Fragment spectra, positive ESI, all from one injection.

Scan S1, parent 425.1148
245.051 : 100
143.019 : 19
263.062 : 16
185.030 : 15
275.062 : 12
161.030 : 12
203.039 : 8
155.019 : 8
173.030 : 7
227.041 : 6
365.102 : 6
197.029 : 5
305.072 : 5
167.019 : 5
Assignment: Precursor loses C6H10O5 to 263.062, C6H12O6 to 245.051. Formula: undetermined. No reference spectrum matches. tR 17 s.

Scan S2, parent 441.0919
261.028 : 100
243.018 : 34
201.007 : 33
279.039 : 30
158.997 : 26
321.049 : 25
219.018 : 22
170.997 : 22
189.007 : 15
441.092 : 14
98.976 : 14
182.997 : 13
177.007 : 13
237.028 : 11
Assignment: Reads as metal adduct ion. tR 17 s.

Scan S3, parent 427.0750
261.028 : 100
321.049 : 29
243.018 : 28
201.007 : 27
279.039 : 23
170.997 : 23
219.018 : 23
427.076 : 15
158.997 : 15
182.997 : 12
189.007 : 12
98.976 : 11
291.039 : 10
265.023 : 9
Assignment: Reads as metal adduct ion. tR 18 s.

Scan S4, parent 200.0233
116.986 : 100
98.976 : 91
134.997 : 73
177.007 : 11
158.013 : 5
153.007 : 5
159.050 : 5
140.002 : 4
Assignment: Reads as inorganic or metal-containing ion. tR 18 s.

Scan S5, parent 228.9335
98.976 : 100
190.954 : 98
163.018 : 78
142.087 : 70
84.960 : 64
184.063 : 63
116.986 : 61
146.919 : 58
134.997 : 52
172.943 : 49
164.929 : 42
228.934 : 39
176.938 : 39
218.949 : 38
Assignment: Reads as inorganic or metal-containing ion. tR 18 s.

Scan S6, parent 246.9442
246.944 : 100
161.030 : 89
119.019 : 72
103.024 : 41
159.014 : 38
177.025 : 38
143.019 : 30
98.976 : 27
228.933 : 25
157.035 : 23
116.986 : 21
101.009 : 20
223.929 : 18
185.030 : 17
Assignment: Precursor loses H2O to 228.933. Formula: undetermined. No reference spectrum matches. tR 18 s.

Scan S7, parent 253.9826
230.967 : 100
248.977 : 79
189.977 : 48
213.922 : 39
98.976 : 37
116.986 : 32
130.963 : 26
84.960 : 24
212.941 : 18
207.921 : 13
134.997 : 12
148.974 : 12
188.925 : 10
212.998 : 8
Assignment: Reads as inorganic or metal-containing ion. tR 19 s.

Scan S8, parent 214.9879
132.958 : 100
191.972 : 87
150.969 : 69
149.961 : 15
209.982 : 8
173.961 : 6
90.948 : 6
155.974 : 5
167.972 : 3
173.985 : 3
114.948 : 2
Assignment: Reads as inorganic or metal-containing ion. tR 19 s.

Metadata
Organism listed for the study: Psychotria insularum
Instrument: Q Exactive
Preparation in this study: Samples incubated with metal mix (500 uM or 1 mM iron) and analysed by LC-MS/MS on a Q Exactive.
This injection: treatment: no metal added; material: purified rutin
Project: 10142020 Fe binding compounds
Tags: psychotria insularum, leaf extract, iron-binding, flavonol glycosides
MassIVE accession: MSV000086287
